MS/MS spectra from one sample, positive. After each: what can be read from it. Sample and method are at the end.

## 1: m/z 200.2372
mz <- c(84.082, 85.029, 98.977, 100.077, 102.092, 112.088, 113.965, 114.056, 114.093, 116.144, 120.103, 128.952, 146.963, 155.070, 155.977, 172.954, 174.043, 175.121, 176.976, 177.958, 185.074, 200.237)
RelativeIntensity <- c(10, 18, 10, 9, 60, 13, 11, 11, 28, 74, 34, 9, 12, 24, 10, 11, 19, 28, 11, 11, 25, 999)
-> Composition C13H30N+; not identified further. RT 0.5 min.

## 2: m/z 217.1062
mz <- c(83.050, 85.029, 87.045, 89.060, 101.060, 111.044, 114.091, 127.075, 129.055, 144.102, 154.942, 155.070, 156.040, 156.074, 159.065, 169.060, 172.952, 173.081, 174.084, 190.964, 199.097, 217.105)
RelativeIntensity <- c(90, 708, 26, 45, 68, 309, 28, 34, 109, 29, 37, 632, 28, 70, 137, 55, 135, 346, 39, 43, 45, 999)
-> Formula candidates: C10H17O5+ (score 0.74, explains 70%). If right, neutral C10H16O5, [M+H]+. Under C10H17O5+: fragment formulas: 199.097 C10H15O4+, 159.065 C7H11O4+, 129.055 C6H9O3+, 127.075 C7H11O2+, 111.044 C6H7O2+, 101.060 C5H9O2+, 89.060 C4H9O2+, 85.029 C4H5O2+, 83.050 C5H7O+. RT 0.5 min.

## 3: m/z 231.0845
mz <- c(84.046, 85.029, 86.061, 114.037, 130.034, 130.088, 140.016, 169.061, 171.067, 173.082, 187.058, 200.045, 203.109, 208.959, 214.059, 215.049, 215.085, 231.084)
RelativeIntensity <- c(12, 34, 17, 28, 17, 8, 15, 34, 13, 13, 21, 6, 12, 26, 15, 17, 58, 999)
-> Best ion formula, uncertain: C9H12N4NaO2+. This scan alone may not settle the call. RT 0.5 min.

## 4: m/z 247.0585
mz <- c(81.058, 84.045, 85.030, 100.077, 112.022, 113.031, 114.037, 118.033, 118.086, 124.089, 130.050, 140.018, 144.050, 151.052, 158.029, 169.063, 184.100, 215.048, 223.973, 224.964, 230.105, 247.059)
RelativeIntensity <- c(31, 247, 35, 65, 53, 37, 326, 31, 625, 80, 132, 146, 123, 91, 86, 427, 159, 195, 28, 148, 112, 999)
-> Low-mass fragments fit 130.050 C5H8NO3+, 118.086 C5H12NO2+, 100.077 C5H10NO+, 84.045 C4H6NO+. RT 0.6 min.

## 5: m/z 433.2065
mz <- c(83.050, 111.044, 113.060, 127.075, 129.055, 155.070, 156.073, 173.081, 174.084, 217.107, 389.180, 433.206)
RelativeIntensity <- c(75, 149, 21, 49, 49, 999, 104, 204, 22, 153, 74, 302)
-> [M+H]+ of C20H32O10; best candidate, uncertain: 1,4,7,14,17,20-hexaoxacyclohexacosane-8,13,21,26-tetrone, O=C1CCCCC(=O)OCCOCCOC(=O)CCCCC(=O)OCCOCCO1. Class: Carboxylic acids and derivatives. (p = 0.67). RT 0.6 min.
Chance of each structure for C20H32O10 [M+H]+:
  1,4,7,14,17,20-hexaoxacyclohexacosane-8,13,21,26-tetrone, O=C1CCCCC(=O)OCCOCCOC(=O)CCCCC(=O)OCCOCCO1, p=0.67
  something else, p=0.33
Assigned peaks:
  83.050 C5H7O+
  111.044 C6H7O2+
  127.075 C7H11O2+
  129.055 C6H9O3+
  217.107 C10H17O5+
  389.180 C18H29O9+ (C2H4O lost)
  433.206 precursor

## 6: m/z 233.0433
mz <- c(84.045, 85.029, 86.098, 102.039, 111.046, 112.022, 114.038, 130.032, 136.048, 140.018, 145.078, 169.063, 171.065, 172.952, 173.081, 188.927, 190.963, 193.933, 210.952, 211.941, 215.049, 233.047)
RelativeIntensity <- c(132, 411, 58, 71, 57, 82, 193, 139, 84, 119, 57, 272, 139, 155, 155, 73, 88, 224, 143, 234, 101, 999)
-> Low-mass fragments fit 85.029 C4H5O2+, 84.045 C4H6NO+. RT 0.6 min.

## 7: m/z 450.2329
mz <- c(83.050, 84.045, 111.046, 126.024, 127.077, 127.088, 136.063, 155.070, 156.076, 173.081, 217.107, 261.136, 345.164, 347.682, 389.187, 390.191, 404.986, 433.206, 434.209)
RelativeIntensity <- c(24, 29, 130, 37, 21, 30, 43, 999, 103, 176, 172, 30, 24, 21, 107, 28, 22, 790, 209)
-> Likely 1,4,7,14,17,20-hexaoxacyclohexacosane-8,13,21,26-tetrone, O=C1CCCCC(=O)OCCOCCOC(=O)CCCCC(=O)OCCOCCO1 (C20H32O10, [M+NH4]+). Class: Carboxylic acids and derivatives. (p = 0.73). RT 0.6 min.
Chance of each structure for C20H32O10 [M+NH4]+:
  1,4,7,14,17,20-hexaoxacyclohexacosane-8,13,21,26-tetrone, O=C1CCCCC(=O)OCCOCCOC(=O)CCCCC(=O)OCCOCCO1, p=0.73
  something else, p=0.27
Assigned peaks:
  217.107 C10H17O5+
  433.206 C20H33O10+ (NH3 lost)

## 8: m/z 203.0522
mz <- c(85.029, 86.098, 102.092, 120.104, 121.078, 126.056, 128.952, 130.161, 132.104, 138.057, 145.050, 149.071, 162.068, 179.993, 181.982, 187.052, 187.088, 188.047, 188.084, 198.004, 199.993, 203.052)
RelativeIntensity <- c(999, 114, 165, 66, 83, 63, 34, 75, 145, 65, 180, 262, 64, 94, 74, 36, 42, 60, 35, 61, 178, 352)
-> Unknown. RT 0.6 min.

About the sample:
Source: Homo sapiens
Mass spectrometer: Q Exactive
Study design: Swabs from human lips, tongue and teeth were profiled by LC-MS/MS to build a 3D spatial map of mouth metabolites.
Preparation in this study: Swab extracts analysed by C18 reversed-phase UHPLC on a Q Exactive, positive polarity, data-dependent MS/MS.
Method: C18 RP-UHPLC, Q Exactive, positive mode
Material: mouth swab
Study: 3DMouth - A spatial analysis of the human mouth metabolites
Tags: Human, Swab, Mouth, Teeth
